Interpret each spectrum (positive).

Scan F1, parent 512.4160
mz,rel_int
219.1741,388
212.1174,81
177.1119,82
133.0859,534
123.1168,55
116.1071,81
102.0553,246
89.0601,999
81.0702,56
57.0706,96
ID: Best ion formula, uncertain: C26H58NO8+. Retention time: 48.2 min.
Peaks: 219.1741 C15H23O+; 177.1119 C8H17O4+; 133.0859 C6H13O3+; 123.1168 C9H15+; 89.0601 C4H9O2+; 81.0702 C6H9+; 57.0706 C4H9+

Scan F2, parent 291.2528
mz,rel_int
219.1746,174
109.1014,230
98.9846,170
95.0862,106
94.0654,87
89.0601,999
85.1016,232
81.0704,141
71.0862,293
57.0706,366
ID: [M+H]+ of C16H34O4; a weak lead is 2-[2-(2-decoxyethoxy)ethoxy]ethanol, CCCCCCCCCCOCCOCCOCCO or something close to it. Class: Organooxygen compounds. Retention time: 48.3 min.
Peaks: 109.1014 C8H13+; 95.0862 C7H11+; 85.1016 C6H13+; 81.0704 C6H9+; 71.0862 C5H11+; 57.0706 C4H9+
Candidates for C16H34O4 [M+H]+, with the chance of each: 2-[2-(2-decoxyethoxy)ethoxy]ethanol, CCCCCCCCCCOCCOCCOCCO (25%); not listed (75%)

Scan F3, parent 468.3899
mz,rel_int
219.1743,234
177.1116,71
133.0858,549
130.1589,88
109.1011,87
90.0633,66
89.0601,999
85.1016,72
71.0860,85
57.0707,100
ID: Likely formula C24H50O7 ([M+NH4]+, ion C24H54NO7+). Class: Organooxygen compounds. Retention time: 48.3 min.
Peaks: 219.1743 C15H23O+; 109.1011 C8H13+; 85.1016 C6H13+; 71.0860 C5H11+; 57.0707 C4H9+
Candidates for C24H50O7 [M+NH4]+, with the chance of each: Hexaethylene glycol monododecyl ether, CCCCCCCCCCCCOCCOCCOCCOCCOCCOCCO (31%); not listed (69%)

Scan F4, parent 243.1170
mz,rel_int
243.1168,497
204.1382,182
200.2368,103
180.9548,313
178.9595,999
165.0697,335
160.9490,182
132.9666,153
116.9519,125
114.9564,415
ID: Best ion formula, uncertain: C19H15+. This spectrum alone may not be enough to confirm it. Much of the strong signal is not assigned to this ion. Retention time: 48.3 min.

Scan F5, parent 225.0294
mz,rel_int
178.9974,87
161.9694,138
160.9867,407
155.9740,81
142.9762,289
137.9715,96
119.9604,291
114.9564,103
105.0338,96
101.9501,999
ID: Reads as inorganic or metal-containing ion. Retention time: 48.3 min.

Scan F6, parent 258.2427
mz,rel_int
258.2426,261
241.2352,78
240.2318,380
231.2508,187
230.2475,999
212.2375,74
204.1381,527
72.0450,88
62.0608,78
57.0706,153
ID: Likely formula C15H31NO2 ([M+H]+, ion C15H32NO2+). Retention time: 48.3 min.
Peaks: 258.2426 C15H32NO2+ precursor; 240.2318 C15H30NO+ (loss of H2O); 230.2475 C14H32NO+ (loss of CO); 212.2375 C14H30N+ (loss of CH2O2); 72.0450 C3H6NO+; 62.0608 C2H8NO+; 57.0706 C4H9+

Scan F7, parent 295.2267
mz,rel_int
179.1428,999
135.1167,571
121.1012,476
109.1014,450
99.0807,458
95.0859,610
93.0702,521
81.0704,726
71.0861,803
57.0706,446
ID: Likely formula C18H30O3 ([M+H]+, ion C18H31O3+). Class: Fatty Acyls. Retention time: 48.3 min.
Peaks: 179.1428 C12H19O+; 135.1167 C10H15+; 121.1012 C9H13+; 109.1014 C8H13+; 99.0807 C6H11O+; 95.0859 C7H11+; 93.0702 C7H9+; 81.0704 C6H9+; 71.0861 C5H11+; 57.0706 C4H9+

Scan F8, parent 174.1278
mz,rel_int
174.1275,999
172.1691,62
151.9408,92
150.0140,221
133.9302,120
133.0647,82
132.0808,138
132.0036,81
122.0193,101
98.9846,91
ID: Best ion formula, uncertain: C12H16N+. This spectrum alone may not be enough to confirm it. Retention time: 48.3 min.

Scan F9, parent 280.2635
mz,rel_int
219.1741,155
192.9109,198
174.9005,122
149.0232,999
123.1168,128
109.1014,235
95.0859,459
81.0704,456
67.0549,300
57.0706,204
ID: Ion formula C18H34NO+; adduct and structure open. Retention time: 48.3 min.
Peaks: 123.1168 C9H15+; 109.1014 C8H13+; 95.0859 C7H11+; 81.0704 C6H9+; 67.0549 C5H7+; 57.0706 C4H9+

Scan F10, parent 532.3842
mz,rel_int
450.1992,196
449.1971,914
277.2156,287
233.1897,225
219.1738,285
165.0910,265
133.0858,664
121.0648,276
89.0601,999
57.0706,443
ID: [M+NH4]+ of C28H50O8, probably CC(C)(C)CC(C)(C)c1ccc(OCCOCCOCCOCCOCCOCCOCCO)cc1. Class: Benzene and substituted derivatives. Retention time: 48.3 min.
Peaks: 277.2156 C18H29O2+ (*CCOCCOc1ccc(C(C)(C)CC(C)(C)C)cc1); 233.1897 C16H25O+ (*CCOc1ccc(C(C)(C)CC(C)(C)C)cc1); 219.1738 C15H23O+ (*COc1ccc(C(C)(C)CC(C)(C)C)cc1); 165.0910 C10H13O2+; 121.0648 C8H9O+; 57.0706 C4H9+ (*C(C)(C)C)
Candidates for C28H50O8 [M+NH4]+, with the chance of each: CC(C)(C)CC(C)(C)c1ccc(OCCOCCOCCOCCOCCOCCOCCO)cc1 (74%); not listed (26%)

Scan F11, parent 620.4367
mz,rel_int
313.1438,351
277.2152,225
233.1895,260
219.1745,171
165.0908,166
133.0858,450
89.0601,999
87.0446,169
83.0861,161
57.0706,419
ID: Best ion formula, uncertain: C32H62NO10+. Retention time: 48.3 min.
Peaks: 313.1438 C19H21O4+; 233.1895 C16H25O+; 219.1745 C15H23O+; 165.0908 C10H13O2+; 133.0858 C6H13O3+; 89.0601 C4H9O2+; 87.0446 C4H7O2+; 83.0861 C6H11+; 57.0706 C4H9+
Candidates for C32H58O10 [M+NH4]+, with the chance of each: CCCCCCCCc1ccc(OCCOCCOCCOCCOCCOCCOCCOCCOCCO)cc1 (10%); Igepal CA, CC(C)(C)CC(C)(C)c1ccc(OCCOCCOCCOCCOCCOCCOCCOCCOCCO)cc1 (6%); not listed (84%)

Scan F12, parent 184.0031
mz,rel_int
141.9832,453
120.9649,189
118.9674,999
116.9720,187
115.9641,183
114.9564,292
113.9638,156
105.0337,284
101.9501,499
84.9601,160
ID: Reads as inorganic or metal-containing ion. Retention time: 48.3 min.

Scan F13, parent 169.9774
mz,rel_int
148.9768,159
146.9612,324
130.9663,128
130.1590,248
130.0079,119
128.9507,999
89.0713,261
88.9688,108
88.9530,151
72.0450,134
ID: Reads as inorganic or metal-containing ion. Retention time: 48.4 min.

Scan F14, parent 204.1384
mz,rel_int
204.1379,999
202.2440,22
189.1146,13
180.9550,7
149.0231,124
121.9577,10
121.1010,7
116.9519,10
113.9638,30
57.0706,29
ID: Best ion formula, uncertain: C13H18NO+. Retention time: 48.4 min.

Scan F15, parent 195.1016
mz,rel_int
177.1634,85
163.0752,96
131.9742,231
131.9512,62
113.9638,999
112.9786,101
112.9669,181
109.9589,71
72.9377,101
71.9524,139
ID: Best ion formula, uncertain: C11H15O3+. This spectrum alone may not be enough to confirm it. Much of the strong signal is not assigned to this ion. Retention time: 48.4 min.

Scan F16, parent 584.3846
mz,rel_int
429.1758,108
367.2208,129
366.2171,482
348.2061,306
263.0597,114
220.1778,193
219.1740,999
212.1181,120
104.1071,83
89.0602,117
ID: By mass alone: 104.1071 C5H14NO+, 89.0602 C4H9O2+. Retention time: 48.4 min.

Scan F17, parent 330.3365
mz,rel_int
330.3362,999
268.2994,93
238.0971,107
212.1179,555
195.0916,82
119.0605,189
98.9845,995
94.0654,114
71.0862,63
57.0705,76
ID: By mass alone: 119.0605 C7H7N2+, 94.0654 C6H8N+. Retention time: 48.4 min.

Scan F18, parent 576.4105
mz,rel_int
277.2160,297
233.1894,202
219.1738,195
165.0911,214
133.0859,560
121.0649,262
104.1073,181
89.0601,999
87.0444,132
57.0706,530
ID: [M+NH4]+ of C30H54O9; best candidate, uncertain: Anapoe-X-114, CC(C)(C)CC(C)(C)c1ccc(OCCOCCOCCOCCOCCOCCOCCOCCO)cc1. Class: Benzene and substituted derivatives. Retention time: 48.4 min.
Peaks: 277.2160 C18H29O2+; 233.1894 C16H25O+; 219.1738 C15H23O+; 165.0911 C10H13O2+; 133.0859 C6H13O3+; 121.0649 C8H9O+; 89.0601 C4H9O2+; 87.0444 C4H7O2+; 57.0706 C4H9+
Candidates for C30H54O9 [M+NH4]+, with the chance of each: Anapoe-X-114, CC(C)(C)CC(C)(C)c1ccc(OCCOCCOCCOCCOCCOCCOCCOCCO)cc1 (69%); not listed (31%)

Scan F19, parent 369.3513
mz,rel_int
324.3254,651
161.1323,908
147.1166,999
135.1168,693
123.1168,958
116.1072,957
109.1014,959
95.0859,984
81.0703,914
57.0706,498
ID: By mass alone: 161.1323 C12H17+, 147.1166 C11H15+, 135.1168 C10H15+, 123.1168 C9H15+, 116.1072 C6H14NO+, 109.1014 C8H13+, 95.0859 C7H11+, 81.0703 C6H9+. Retention time: 48.4 min.

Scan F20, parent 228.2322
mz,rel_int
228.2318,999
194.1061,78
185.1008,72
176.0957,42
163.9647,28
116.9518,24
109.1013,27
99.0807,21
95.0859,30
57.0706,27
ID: Best ion formula, uncertain: C14H30NO+. Retention time: 48.4 min.

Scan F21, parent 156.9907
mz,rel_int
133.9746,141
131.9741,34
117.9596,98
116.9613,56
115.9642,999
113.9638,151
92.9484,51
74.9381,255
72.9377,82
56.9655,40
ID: Reads as inorganic or metal-containing ion. Retention time: 48.5 min.

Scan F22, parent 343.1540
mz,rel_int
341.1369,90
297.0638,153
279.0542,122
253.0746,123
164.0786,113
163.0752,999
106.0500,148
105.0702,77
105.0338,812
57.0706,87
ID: [M+H]+ of C20H22O5; a weak lead is Di(propylene glycol) dibenzoate, CC(COCC(C)OC(=O)c1ccccc1)OC(=O)c1ccccc1 or something close to it. Retention time: 48.5 min.
Peaks: 163.0752 C10H11O2+; 105.0702 C8H9+; 105.0338 C7H5O+; 57.0706 C4H9+
Candidates for C20H22O5 [M+H]+, with the chance of each: Di(propylene glycol) dibenzoate, CC(COCC(C)OC(=O)c1ccccc1)OC(=O)c1ccccc1 (42%); 2-(2-benzoyloxypropoxy)propyl benzoate, CC(COC(=O)c1ccccc1)OCC(C)OC(=O)c1ccccc1 (23%); 3-(3-benzoyloxypropoxy)propyl benzoate, O=C(OCCCOCCCOC(=O)c1ccccc1)c1ccccc1 (8%); not listed (27%)

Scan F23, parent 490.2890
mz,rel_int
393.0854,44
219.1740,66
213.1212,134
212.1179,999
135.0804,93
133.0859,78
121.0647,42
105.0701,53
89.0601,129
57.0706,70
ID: By mass alone: 135.0804 C9H11O+, 133.0859 C6H13O3+, 105.0701 C8H9+, 89.0601 C4H9O2+. Retention time: 48.5 min.

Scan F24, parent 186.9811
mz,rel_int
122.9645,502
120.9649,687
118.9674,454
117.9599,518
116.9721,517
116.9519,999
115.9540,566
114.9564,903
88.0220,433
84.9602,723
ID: Reads as inorganic or metal-containing ion. Retention time: 48.5 min.

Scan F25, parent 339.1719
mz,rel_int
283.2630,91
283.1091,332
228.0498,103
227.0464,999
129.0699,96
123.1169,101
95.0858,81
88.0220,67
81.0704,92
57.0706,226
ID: Candidate ion formulas, none certain: C18H28O4P+, score 0.15. Losses from the precursor: C4H8 to 283.1091. By mass alone: 129.0699 C10H9+, 123.1169 C9H15+, 95.0858 C7H11+, 81.0704 C6H9+. Retention time: 48.5 min.

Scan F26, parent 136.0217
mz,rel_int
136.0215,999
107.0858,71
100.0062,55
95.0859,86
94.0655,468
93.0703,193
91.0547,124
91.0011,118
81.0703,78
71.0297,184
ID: Best ion formula, uncertain: C7H6NS+. This spectrum alone may not be enough to confirm it. Much of the strong signal is not assigned to this ion. Retention time: 48.5 min.

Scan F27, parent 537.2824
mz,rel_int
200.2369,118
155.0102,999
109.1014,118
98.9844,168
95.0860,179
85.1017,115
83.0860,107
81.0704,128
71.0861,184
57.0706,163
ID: Candidate ion formulas, none certain: C30H42NaO7+, score 0.24. By mass alone: 109.1014 C8H13+, 95.0860 C7H11+, 85.1017 C6H13+, 83.0860 C6H11+, 81.0704 C6H9+, 71.0861 C5H11+. Retention time: 48.6 min.

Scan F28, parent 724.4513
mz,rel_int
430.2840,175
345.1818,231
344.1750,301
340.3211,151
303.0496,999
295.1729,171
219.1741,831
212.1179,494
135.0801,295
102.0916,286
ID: By mass alone: 135.0801 C9H11O+, 102.0916 C5H12NO+. Retention time: 48.6 min.

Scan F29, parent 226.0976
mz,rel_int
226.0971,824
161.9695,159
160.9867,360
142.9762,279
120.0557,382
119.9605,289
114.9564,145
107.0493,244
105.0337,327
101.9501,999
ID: Best ion formula, uncertain: C13H12N3O+. Much of the strong signal is not assigned to this ion. Retention time: 48.6 min.

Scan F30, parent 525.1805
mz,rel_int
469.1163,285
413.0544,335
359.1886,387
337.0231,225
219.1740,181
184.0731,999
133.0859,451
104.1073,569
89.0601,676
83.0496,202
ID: By mass alone: 133.0859 C6H13O3+, 104.1073 C5H14NO+, 89.0601 C4H9O2+, 83.0496 C5H7O+. Possible markers: 133.0859 (polyethylene glycol unit), 104.1073 (choline), 89.0601 (polyethylene glycol unit). Retention time: 48.6 min.

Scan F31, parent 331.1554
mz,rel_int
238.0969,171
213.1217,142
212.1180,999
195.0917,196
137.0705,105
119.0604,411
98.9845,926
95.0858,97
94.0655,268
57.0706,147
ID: Best ion formula, uncertain: C20H19N4O+. Class: Benzene and substituted derivatives. Retention time: 48.6 min.
Peaks: 238.0969 C14H12N3O+ (loss of C6H7N); 212.1180 C13H14N3+; 195.0917 C13H11N2+; 137.0705 C7H9N2O+; 119.0604 C7H7N2+; 95.0858 C7H11+; 94.0655 C6H8N+; 57.0706 C4H9+
Candidates for C20H18N4O [M+H]+, with the chance of each: 1-(N,N'-diphenylcarbamimidoyl)-3-phenylurea, O=C(NC(=Nc1ccccc1)Nc1ccccc1)Nc1ccccc1 (34%); not listed (66%)

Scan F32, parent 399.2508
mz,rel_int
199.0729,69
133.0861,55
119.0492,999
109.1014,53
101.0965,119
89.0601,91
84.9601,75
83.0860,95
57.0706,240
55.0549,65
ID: Best ion formula, uncertain: C18H40O7P+. This spectrum alone may not be enough to confirm it. Retention time: 48.6 min.
Peaks: 199.0729 C6H16O5P+; 133.0861 C6H13O3+; 119.0492 C8H7O+; 109.1014 C8H13+; 101.0965 C6H13O+; 89.0601 C4H9O2+; 83.0860 C6H11+; 57.0706 C4H9+; 55.0549 C4H7+
Candidates for C18H39O7P [M+H]+, with the chance of each: Tri(butoxyethyl)phosphate, CCCCOCCOP(=O)(OCCOCCCC)OCCOCCCC (31%); not listed (69%)

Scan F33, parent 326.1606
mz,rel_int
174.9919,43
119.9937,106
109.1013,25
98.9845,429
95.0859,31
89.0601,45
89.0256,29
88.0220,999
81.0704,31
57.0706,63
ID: [M+H]+ of C17H27NOS2; a weak lead is CN(C)C(=S)Sc1cc(C(C)(C)C)c(O)c(C(C)(C)C)c1 or something close to it. Retention time: 48.6 min.
Peaks: 119.9937 C3H6NS2+; 88.0220 C3H6NS+; 57.0706 C4H9+
Candidates for C17H27NOS2 [M+H]+, with the chance of each: CN(C)C(=S)Sc1cc(C(C)(C)C)c(O)c(C(C)(C)C)c1 (35%); not listed (65%)

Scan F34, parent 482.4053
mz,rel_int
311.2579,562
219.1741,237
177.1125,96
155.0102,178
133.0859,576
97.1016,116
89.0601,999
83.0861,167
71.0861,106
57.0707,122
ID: Likely formula C25H52O7 ([M+NH4]+, ion C25H56NO7+). This scan alone may not settle the call. Retention time: 48.7 min.
Peaks: 219.1741 C15H23O+; 97.1016 C7H13+; 83.0861 C6H11+; 71.0861 C5H11+; 57.0707 C4H9+
Candidates for C25H52O7 [M+NH4]+, with the chance of each: CCCCCCCCCCCCCOCCOCCOCCOCCOCCOCCO (17%); CCCCCCCCCCCC(C)OCCOCCOCCOCCOCCOCCO (in silico) (10%); CC(C)CCCCCCCCCCOCCOCCOCCOCCOCCOCCO (3%); not listed (70%)

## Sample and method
Sample origin: Nelumbo nucifera
Mass spectrometer: Q Exactive
Study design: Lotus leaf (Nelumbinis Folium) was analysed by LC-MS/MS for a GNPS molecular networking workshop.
Run details: material: leaf; method: Q Exactive
Dataset: Workshop molecular network
Tags: Lotus leaf (Nelumbinis Folium), GNPS
Repository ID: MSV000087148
